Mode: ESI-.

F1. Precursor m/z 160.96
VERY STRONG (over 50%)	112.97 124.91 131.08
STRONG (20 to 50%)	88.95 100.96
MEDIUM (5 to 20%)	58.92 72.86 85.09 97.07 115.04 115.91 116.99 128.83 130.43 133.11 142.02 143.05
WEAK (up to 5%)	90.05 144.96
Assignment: Best ion formula, uncertain: C6H3Cl2O-. This spectrum alone may not be enough to confirm it. RT 13.6 min. CE 35.

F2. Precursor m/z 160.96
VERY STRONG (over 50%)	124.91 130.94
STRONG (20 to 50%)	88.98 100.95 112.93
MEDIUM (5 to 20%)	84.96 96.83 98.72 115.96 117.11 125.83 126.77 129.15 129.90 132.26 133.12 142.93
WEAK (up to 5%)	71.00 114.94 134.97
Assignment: Best ion formula, uncertain: C6H3Cl2O-. This spectrum alone may not be enough to confirm it. RT 13.7 min. CE 35.

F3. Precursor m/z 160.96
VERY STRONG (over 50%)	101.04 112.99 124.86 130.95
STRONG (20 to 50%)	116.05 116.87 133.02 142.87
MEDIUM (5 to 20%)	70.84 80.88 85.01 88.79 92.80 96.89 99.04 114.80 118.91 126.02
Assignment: Best ion formula, uncertain: C6H3Cl2O-. This spectrum alone may not be enough to confirm it. RT 13.8 min. CE 35.

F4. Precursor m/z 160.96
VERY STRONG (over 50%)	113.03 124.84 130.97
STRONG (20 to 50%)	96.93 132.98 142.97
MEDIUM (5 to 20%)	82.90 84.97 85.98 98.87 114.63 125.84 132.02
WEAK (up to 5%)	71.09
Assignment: Best ion formula, uncertain: C6H3Cl2O-. This spectrum alone may not be enough to confirm it. RT 13.8 min. CE 35.

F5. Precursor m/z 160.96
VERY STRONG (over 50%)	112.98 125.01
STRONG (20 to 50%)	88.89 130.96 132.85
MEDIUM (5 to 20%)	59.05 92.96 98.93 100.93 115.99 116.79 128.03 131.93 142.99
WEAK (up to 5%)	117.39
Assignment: Best ion formula, uncertain: C6H3Cl2O-. This spectrum alone may not be enough to confirm it. RT 14.0 min. CE 35.

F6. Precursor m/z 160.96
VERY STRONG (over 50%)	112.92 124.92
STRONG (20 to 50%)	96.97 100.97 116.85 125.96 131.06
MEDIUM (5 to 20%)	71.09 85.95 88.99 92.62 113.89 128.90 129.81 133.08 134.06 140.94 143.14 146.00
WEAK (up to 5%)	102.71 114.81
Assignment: Best ion formula, uncertain: C6H3Cl2O-. This spectrum alone may not be enough to confirm it. RT 14.1 min. CE 35.

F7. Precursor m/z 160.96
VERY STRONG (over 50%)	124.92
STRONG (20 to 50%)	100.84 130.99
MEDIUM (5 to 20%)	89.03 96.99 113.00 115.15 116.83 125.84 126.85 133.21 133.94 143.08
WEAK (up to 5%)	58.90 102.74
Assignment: Best ion formula, uncertain: C6H3Cl2O-. This spectrum alone may not be enough to confirm it. RT 14.3 min. CE 35.

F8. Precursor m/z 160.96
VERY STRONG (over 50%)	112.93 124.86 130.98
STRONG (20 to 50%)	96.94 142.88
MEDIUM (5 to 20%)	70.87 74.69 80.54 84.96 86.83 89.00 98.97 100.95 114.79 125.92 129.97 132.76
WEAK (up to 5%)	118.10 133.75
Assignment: Best ion formula, uncertain: C6H3Cl2O-. This spectrum alone may not be enough to confirm it. RT 14.3 min. CE 35.

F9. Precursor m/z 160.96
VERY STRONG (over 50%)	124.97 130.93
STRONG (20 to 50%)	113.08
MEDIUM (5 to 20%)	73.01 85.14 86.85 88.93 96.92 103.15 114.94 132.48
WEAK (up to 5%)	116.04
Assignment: Best ion formula, uncertain: C6H3Cl2O-. This spectrum alone may not be enough to confirm it. RT 14.4 min. CE 35.

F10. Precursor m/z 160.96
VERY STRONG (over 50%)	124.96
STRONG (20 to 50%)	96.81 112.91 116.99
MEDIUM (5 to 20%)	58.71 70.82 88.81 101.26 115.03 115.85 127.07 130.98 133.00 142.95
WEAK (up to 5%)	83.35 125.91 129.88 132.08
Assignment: Best ion formula, uncertain: C6H3Cl2O-. This spectrum alone may not be enough to confirm it. RT 14.5 min. CE 35.

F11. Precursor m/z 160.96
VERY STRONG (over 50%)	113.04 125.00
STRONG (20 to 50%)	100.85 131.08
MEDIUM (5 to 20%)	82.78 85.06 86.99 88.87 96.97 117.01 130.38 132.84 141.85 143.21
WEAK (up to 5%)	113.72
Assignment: Best ion formula, uncertain: C6H3Cl2O-. This spectrum alone may not be enough to confirm it. RT 14.6 min. CE 35.

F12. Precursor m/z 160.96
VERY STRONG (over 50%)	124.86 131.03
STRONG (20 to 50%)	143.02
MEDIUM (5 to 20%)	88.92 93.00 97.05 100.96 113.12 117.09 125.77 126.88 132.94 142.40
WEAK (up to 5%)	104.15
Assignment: Best ion formula, uncertain: C6H3Cl2O-. This spectrum alone may not be enough to confirm it. RT 14.6 min. CE 35.

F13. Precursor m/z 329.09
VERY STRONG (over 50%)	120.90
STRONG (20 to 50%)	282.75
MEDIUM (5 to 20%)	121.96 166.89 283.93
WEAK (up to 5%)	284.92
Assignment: Best ion formula, uncertain: C14H17O9-. This spectrum alone may not be enough to confirm it. RT 14.7 min. CE 35.

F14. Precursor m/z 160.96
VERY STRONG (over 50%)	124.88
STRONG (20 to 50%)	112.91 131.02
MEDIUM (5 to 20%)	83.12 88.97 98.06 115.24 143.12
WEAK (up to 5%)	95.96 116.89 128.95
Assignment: Best ion formula, uncertain: C6H3Cl2O-. This spectrum alone may not be enough to confirm it. RT 16.0 min. CE 35.

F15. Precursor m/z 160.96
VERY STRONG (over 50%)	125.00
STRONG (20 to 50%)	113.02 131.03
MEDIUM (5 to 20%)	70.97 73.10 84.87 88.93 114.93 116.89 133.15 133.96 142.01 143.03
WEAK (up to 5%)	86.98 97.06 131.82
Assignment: Best ion formula, uncertain: C6H3Cl2O-. This spectrum alone may not be enough to confirm it. RT 16.0 min. CE 35.

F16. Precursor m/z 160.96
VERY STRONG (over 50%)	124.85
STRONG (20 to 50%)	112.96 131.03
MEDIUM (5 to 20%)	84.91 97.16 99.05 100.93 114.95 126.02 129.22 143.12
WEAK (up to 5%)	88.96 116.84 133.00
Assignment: Best ion formula, uncertain: C6H3Cl2O-. This spectrum alone may not be enough to confirm it. RT 16.1 min. CE 35.

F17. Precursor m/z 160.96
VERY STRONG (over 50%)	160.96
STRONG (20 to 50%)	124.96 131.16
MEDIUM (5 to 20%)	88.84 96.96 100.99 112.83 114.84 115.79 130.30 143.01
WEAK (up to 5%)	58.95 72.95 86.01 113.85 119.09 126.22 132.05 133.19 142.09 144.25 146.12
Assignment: Best ion formula, uncertain: C6H3Cl2O-. This spectrum alone may not be enough to confirm it. RT 16.1 min. CE 35.

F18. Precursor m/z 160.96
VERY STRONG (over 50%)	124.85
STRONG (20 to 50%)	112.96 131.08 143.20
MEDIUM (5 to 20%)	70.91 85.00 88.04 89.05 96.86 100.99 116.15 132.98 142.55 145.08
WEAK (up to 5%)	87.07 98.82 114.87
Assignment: Best ion formula, uncertain: C6H3Cl2O-. This spectrum alone may not be enough to confirm it. RT 16.2 min. CE 35.

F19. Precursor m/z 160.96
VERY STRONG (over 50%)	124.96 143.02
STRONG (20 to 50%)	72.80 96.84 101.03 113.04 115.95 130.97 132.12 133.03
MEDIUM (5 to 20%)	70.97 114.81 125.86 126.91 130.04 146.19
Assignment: Best ion formula, uncertain: C6H3Cl2O-. This spectrum alone may not be enough to confirm it. RT 16.5 min. CE 35.

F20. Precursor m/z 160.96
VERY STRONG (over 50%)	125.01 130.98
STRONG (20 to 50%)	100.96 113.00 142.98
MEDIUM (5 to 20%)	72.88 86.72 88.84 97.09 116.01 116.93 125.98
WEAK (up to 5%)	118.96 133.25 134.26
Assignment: Best ion formula, uncertain: C6H3Cl2O-. This spectrum alone may not be enough to confirm it. RT 16.6 min. CE 35.

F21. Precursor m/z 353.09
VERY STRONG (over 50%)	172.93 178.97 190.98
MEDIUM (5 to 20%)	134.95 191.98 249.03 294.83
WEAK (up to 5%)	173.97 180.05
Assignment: Best ion formula, uncertain: C16H17O9-. This spectrum alone may not be enough to confirm it. RT 18.3 min. CE 35.

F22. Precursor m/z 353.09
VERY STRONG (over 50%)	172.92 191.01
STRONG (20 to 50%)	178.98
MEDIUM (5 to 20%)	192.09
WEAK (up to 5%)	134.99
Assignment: Best ion formula, uncertain: C16H17O9-. This spectrum alone may not be enough to confirm it. RT 18.4 min. CE 35.
